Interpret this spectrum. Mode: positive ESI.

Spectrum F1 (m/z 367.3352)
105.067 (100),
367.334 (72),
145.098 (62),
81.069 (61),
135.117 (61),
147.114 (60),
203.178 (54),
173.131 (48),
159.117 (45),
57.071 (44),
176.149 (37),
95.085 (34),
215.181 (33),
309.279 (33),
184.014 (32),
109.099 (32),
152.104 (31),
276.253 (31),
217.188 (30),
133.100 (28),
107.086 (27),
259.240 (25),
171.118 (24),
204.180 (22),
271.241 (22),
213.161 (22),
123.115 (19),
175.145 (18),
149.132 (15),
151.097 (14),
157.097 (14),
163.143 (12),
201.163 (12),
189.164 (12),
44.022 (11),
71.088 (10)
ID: Ion formula C27H43+; adduct and structure open.

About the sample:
Species: Homo sapiens
Mass spectrometer: 6545 Q-TOF LC/MS
Title: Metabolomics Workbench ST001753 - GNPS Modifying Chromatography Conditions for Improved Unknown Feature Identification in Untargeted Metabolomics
